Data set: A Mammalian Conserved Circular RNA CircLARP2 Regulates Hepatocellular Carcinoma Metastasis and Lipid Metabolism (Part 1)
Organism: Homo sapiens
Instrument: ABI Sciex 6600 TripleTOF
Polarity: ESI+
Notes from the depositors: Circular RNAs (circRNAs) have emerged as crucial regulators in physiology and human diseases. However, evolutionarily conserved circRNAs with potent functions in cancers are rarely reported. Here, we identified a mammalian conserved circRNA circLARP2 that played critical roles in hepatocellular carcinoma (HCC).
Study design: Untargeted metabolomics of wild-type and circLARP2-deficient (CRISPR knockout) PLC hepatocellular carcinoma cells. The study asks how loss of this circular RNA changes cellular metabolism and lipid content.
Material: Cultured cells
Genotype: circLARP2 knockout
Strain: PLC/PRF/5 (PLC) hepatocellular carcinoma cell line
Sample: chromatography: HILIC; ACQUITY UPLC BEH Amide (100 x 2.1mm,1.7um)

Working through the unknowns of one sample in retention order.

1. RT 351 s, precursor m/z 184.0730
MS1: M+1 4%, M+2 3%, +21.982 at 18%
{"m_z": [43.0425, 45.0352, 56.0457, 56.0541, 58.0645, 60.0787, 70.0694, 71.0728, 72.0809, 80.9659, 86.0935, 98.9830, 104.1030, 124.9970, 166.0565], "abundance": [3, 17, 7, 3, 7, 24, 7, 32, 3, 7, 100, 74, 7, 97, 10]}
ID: Ion formula C5H15NO4P+; adduct and structure open. This scan alone may not settle the call. Much of the strong signal is not assigned to this ion.

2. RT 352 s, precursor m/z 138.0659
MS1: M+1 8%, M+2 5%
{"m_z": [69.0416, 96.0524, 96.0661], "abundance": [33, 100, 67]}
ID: Ion formula C6H8N3O+; adduct and structure open. This ion alone may not settle the call. Much of the strong signal is not assigned to this ion.

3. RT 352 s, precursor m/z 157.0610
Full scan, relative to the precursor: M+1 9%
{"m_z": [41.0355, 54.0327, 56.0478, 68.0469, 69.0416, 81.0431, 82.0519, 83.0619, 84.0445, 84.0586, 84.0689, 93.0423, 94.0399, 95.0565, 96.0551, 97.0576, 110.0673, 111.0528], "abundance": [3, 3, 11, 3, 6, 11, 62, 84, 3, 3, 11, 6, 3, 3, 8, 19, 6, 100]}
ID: Best ion formula, uncertain: C6H9N2O3+. This spectrum alone may not be enough to confirm it.

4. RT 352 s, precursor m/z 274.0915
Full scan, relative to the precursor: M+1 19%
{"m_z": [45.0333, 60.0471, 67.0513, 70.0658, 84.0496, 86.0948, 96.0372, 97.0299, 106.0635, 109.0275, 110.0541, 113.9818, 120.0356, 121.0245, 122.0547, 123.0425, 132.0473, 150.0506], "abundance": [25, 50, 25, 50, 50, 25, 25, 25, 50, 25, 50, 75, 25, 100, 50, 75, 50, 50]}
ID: Best ion formula, uncertain: C11H16NO7+. Much of the strong signal is not assigned to this ion.

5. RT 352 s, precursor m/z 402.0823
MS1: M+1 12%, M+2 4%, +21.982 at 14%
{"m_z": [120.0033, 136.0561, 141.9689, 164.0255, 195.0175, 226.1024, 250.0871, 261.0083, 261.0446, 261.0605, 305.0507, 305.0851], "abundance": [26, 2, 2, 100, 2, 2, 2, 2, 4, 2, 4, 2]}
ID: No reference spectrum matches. Formula candidates: C11H22N3O9P2+ (100% of fragment height).

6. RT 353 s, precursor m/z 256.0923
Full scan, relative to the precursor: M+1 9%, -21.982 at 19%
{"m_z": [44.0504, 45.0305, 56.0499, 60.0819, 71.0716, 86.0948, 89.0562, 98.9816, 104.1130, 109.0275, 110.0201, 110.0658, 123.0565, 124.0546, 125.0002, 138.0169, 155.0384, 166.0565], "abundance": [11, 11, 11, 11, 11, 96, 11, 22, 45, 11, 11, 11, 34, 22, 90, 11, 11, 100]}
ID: Best ion formula, uncertain: C8H19NO6P+. This scan alone may not settle the call. Much of the strong signal is not assigned to this ion.

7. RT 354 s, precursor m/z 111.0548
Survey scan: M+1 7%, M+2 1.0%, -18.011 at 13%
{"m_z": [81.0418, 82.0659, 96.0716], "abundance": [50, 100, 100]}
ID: Best ion formula, uncertain: C5H7N2O+. Much of the strong signal is not assigned to this ion.

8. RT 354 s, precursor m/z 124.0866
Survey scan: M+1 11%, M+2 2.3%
{"m_z": [42.0325, 83.0606, 95.0565], "abundance": [100, 50, 50], "ion": ["C2H4N+", "C4H7N2+", ""]}
ID: Ion formula C6H10N3+; adduct and structure open. (p = 0.99)

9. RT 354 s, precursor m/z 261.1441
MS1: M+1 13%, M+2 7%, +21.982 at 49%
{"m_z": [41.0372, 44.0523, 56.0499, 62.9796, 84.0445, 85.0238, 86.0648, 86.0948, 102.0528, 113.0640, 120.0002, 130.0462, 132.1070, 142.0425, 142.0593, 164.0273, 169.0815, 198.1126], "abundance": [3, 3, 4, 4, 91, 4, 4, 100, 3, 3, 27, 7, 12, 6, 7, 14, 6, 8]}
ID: Ion formula C11H21N2O5+; adduct and structure open. Much of the strong signal is not assigned to this ion.

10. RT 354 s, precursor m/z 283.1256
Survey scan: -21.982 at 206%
{"m_z": [84.0445, 84.0792, 86.0896, 102.0912, 118.9925, 141.9856, 144.0442, 151.0696, 152.0349, 154.0776, 164.0309, 170.0385, 238.1030, 238.1116, 247.1115, 265.1153], "abundance": [36, 18, 18, 18, 18, 100, 18, 18, 73, 36, 18, 18, 55, 18, 36, 36], "ion": ["C4H6NO+", "C5H10N+", "", "C5H12NO+", "", "", "C9H6NO+", "", "C7H6NO3+", "", "C6H7NNaO3+", "", "C10H17NNaO4+", "", "", "C11H18N2NaO4+"]}
ID: Ion formula C11H20N2NaO5+; adduct and structure open. Class: Carboxylic acids and derivatives. This ion alone may not settle the call. (p = 0.98)

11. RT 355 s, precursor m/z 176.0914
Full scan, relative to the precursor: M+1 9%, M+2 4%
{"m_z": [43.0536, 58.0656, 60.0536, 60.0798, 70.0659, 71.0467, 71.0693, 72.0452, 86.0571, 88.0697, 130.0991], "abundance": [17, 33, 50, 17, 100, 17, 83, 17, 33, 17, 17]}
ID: Best ion formula, uncertain: C7H14NO4+. This scan alone may not settle the call.

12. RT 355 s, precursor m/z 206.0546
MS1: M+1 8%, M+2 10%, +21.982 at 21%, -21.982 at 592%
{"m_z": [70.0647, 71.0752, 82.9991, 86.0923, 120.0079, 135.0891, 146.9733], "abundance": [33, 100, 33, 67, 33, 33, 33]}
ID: Ion formula C5H14NNaO4P+; adduct and structure open. This ion alone may not settle the call. Much of the strong signal is not assigned to this ion.

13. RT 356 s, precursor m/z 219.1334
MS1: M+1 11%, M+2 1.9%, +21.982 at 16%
{"m_z": [56.0488, 67.0525, 69.0708, 70.0670, 71.0680, 72.0737, 73.0481, 74.0230, 84.0792, 85.0575, 85.0627, 90.0535, 95.0564, 97.0396, 129.0992, 130.0830, 139.0837, 156.1023], "abundance": [2, 2, 2, 3, 1, 1, 1, 1, 100, 1, 1, 1, 1, 1, 9, 6, 2, 2], "ion": ["", "", "", "", "", "", "", "", "C5H10N+", "", "", "", "", "", "", "", "", ""]}
ID: Best ion formula, uncertain: C9H19N2O4+. This spectrum alone may not be enough to confirm it. (p = 0.69)

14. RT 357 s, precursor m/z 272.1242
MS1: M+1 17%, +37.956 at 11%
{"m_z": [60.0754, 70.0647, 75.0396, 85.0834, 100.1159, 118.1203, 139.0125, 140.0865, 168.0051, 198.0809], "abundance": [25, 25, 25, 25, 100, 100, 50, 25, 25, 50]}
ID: Best ion formula, uncertain: C9H23NO6P+. This scan alone may not settle the call. Much of the strong signal is not assigned to this ion.

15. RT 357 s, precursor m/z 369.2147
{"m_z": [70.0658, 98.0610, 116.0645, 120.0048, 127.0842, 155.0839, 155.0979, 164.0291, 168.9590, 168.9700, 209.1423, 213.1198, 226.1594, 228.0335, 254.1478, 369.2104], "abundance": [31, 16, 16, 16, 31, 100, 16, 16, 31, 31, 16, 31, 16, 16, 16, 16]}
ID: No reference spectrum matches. No formula scored well. Small ions: 98.0610 C5H8NO+, 70.0658 C4H8N+. Often a marker: 70.0658 (proline immonium); isomers are possible.

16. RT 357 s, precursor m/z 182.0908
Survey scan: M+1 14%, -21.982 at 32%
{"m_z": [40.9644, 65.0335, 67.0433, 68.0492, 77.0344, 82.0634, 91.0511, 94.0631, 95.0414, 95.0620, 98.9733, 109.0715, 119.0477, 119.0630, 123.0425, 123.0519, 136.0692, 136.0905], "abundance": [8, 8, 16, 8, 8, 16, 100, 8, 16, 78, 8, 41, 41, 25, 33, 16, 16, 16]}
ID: Best ion formula, uncertain: C6H13N3NaO2+. This ion alone may not settle the call. Much of the strong signal is not assigned to this ion.

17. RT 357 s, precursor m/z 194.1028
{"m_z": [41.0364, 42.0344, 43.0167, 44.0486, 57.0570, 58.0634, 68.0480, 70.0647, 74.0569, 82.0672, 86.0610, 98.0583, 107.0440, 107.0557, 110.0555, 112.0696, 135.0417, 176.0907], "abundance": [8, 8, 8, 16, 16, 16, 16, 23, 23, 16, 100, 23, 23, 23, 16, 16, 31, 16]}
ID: Best ion formula, uncertain: C7H16NO5+. This scan alone may not settle the call.

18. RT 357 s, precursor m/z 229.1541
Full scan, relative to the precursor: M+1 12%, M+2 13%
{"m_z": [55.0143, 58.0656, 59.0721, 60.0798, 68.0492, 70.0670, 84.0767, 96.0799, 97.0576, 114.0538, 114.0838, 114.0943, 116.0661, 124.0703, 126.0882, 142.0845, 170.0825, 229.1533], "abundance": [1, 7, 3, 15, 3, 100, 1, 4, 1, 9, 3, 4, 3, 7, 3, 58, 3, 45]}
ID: Ion formula C11H21N2O3+; adduct and structure open. This scan alone may not settle the call. Much of the strong signal is not assigned to this ion.

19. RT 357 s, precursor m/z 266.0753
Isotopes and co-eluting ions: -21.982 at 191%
{"m_z": [72.0821, 81.0469, 86.1001, 122.0733, 123.0706, 123.0815, 128.9492, 144.0375, 145.0529, 176.9832], "abundance": [100, 5, 5, 18, 14, 9, 9, 5, 9, 5], "ion": ["C4H10N+", "", "", "", "", "", "", "", "", ""]}
ID: C7H18NNaO6P+; most likely C7H18NO6P as [M+Na]+. No structure assigned. Class: Organic phosphoric acids and derivatives. This ion alone may not settle the call. (p = 0.84)

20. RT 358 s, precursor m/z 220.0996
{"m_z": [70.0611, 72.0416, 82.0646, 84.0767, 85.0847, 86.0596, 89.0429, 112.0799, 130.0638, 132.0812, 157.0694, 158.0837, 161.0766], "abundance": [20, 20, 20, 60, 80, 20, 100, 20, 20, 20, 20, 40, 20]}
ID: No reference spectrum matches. No formula scored well. Small ions: 86.0596 C4H8NO+. The spectrum may be mixed.

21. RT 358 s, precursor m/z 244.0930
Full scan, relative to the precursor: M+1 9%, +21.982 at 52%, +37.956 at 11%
{"m_z": [44.0495, 56.0447, 70.0658, 72.0809, 90.0895, 122.0733], "abundance": [2, 2, 7, 100, 2, 2], "ion": ["", "", "C4H8N+", "C4H10N+", "", ""]}
ID: [M+H]+ of C7H18NO6P; best candidate, uncertain: CN(C)CCOP(=O)(O)OCC(O)CO. Class: Organic phosphoric acids and derivatives. (p = 0.53).
Candidates for C7H18NO6P [M+H]+, with the chance of each: CN(C)CCOP(=O)(O)OCC(O)CO: 53% | other: 47%

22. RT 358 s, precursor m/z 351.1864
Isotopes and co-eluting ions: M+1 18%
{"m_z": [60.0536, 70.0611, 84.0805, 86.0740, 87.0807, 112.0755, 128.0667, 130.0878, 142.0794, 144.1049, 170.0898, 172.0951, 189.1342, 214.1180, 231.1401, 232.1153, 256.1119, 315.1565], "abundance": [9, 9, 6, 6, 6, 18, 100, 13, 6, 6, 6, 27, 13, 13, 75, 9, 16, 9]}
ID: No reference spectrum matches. No formula scored well. Mass differences fit C6H10O5 to 189.1342. Small ions: 84.0805 C5H10N+.

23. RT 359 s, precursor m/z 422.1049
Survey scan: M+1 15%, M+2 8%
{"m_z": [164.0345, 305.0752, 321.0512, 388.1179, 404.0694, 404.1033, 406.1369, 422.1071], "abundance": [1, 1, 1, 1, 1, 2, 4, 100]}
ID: Ion formula C14H25KNO11+; adduct and structure open. This ion alone may not settle the call.

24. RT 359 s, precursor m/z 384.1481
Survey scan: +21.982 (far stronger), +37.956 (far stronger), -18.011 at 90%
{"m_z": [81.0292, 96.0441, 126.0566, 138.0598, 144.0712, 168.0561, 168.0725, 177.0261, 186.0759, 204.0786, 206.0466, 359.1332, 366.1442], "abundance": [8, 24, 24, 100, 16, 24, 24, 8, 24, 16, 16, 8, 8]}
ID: Ion formula C14H26NO11+; adduct and structure open.

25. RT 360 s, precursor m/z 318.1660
{"m_z": [86.0974, 113.9878, 154.0479, 154.0584, 189.1168], "abundance": [100, 33, 33, 33, 33], "ion": ["C5H12N+", "", "", "", ""]}
ID: C13H24N3O6+; most likely C13H23N3O6 as [M+H]+. No structure assigned. Class: Carboxylic acids and derivatives. This scan alone may not settle the call. (p = 0.91) The spectrum may be mixed.
Candidates for C13H23N3O6 [M+H]+, with the chance of each: gamma-Glu-Leu-Gly, CC(C)CC(NC(=O)CCC(N)C(=O)O)C(=O)NCC(=O)O: 13% | CCC(C)C(NC(=O)CCC(N)C(=O)O)C(=O)NCC(=O)O (in silico): 9% | other: 78%
